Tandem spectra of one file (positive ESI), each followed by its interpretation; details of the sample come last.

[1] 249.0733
strong (>30%): 231.063 [C11H12NaO4+ (H2O lost)] 199.037
medium (5-30%): 213.128 249.073 [C11H14NaO5+ (precursor)] 213.052 81.070 [C6H9+] 203.068 [C10H12NaO3+ (CH2O2 lost)] 225.916 84.960 231.139 184.951 198.104 125.987 201.127 170.109
weak (<5%): 157.102 224.038 185.132 78.895
ID: Best ion formula, uncertain: C11H14NaO5+. This ion alone may not settle the call. (p = 0.88). Observed at 195 s.

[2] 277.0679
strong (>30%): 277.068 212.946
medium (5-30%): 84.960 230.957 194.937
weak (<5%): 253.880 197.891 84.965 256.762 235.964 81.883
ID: Best ion formula, uncertain: C12H14NaO6+. This ion alone may not settle the call. Observed at 195 s.

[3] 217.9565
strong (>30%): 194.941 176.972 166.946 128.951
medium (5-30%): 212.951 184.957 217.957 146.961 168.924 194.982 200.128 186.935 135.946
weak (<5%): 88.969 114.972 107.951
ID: Likely inorganic or metal-containing ion. (p = 0.80). Observed at 172 s.

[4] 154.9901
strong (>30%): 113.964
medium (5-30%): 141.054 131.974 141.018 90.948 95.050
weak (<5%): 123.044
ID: Likely iron adduct ion: FeC4H7N2O+. (p = 0.86). Observed at 185 s.

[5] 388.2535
strong (>30%): 89.060 [C4H9O2+ (*CCOCCO)] 133.086 [C6H13O3+ (*CCOCCOCCO)] 163.075 [C10H11O2+]
medium (5-30%): 371.228 [C16H35O9+ (NH3 lost)] 177.112 [C8H17O4+ (*CCOCCOCCOCCO)]
weak (<5%): 87.045 [C4H7O2+] 283.175 [C12H27O7+ (*OCCOCCOCCOCCOCCOCCO)] 327.201
ID: Likely Octaethylene glycol, OCCOCCOCCOCCOCCOCCOCCOCCO (C16H34O9, [M+NH4]+). Class: Organooxygen compounds. (p = 0.88). Observed at 176 s.
Chance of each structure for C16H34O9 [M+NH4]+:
  Octaethylene glycol, OCCOCCOCCOCCOCCOCCOCCOCCO, p=88%
  something else, p=12%

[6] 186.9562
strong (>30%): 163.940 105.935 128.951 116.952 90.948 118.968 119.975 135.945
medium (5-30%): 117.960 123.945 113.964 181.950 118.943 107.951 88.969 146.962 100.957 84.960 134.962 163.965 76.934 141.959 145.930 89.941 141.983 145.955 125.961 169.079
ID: Likely inorganic or metal-containing ion. (p = 0.80). Observed at 195 s.

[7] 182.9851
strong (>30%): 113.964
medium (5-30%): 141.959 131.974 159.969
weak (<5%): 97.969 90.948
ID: Likely inorganic or metal-containing ion. (p = 0.80). Observed at 178 s.

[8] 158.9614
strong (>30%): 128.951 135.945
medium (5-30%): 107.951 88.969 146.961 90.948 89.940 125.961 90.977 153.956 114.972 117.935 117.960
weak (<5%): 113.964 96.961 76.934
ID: Likely inorganic or metal-containing ion. (p = 0.80). Observed at 178 s.

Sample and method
Mass spectrometer: Q Exactive
Run type: blank
Method: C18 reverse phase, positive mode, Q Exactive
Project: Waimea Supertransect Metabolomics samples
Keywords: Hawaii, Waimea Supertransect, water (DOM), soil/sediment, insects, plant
